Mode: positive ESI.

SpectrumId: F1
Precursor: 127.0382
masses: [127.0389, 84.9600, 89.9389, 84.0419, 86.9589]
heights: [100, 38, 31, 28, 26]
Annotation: Tentative composition C6H7O3+. This scan alone may not settle the call. Much of the strong signal is not assigned to this ion. RT 97 s.

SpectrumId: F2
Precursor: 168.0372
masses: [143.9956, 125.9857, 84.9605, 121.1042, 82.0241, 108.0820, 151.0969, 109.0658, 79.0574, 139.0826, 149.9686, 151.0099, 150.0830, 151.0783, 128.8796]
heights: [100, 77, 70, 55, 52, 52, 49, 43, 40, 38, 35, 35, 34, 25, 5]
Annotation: Precursor loses NH3 to 151.0099. No confident formula. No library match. RT 146 s.

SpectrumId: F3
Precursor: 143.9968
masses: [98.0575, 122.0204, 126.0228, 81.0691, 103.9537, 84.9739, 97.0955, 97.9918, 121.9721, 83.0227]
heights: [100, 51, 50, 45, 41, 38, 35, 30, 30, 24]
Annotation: Precursor loses CH2O2 to 97.9918. Fragments with one fitting formula: 83.0227 C3H3N2O+. No confident formula. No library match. RT 213 s.

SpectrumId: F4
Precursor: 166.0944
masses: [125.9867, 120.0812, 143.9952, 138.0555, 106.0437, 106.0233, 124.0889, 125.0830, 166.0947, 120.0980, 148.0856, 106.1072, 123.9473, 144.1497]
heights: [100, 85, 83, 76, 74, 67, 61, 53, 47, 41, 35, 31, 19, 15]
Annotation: No confident formula. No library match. RT 228 s.

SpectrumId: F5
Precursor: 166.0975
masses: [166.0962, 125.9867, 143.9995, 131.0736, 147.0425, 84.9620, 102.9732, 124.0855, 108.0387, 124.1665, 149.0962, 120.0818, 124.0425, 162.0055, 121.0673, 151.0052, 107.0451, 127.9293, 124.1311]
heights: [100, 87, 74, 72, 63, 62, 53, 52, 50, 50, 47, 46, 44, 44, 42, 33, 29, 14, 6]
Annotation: Tentative composition C8H12N3O+. The call may need more than this one scan. Much of the strong signal is not assigned to this ion. RT 273 s.

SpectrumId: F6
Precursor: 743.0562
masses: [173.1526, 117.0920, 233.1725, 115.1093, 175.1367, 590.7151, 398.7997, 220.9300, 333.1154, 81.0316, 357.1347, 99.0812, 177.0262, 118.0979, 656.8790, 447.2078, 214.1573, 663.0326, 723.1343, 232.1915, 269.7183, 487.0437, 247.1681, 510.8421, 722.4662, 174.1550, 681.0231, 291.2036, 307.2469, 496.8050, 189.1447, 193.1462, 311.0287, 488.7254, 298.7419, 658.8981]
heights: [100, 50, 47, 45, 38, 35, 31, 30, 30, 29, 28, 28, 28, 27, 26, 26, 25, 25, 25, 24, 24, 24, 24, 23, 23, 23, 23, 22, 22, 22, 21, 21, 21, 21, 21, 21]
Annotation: Fragments with one fitting formula: 118.0979 C4H12N3O+, 117.0920 C6H13O2+. No confident formula. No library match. RT 344 s.

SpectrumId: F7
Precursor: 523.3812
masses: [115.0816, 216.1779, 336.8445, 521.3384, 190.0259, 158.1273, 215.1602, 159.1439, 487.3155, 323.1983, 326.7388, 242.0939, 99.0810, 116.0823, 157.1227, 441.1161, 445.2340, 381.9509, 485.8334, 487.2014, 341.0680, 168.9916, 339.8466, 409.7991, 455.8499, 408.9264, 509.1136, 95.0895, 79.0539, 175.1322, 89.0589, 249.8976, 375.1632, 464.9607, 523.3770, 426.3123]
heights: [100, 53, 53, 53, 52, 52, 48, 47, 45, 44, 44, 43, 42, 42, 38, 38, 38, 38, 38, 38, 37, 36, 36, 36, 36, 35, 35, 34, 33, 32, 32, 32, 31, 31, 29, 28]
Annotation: Ion formula C27H55O9+; adduct and structure open. This scan alone may not settle the call. Much of the strong signal is not assigned to this ion. RT 347 s.

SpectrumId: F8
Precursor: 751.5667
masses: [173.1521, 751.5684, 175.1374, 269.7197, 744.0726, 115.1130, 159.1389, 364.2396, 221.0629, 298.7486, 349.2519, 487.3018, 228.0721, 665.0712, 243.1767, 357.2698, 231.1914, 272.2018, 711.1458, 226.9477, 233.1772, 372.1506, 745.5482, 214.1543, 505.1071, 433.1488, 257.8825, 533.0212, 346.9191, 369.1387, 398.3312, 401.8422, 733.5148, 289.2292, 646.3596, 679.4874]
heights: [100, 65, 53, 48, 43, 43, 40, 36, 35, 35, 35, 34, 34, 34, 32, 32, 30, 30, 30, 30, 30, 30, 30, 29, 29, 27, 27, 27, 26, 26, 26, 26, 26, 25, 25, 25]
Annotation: Fragments with one fitting formula: 159.1389 C9H19O2+, 115.1130 C7H15O+. No confident formula. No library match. RT 357 s.

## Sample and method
Source: Homo sapiens
Instrument: maXis
Method: C18 positive ESI, maXis Q-TOF
Time: week 4
Material: skin swab, Armpit
Clinical group: healthy
Treatment: common beauty products applied
Dataset: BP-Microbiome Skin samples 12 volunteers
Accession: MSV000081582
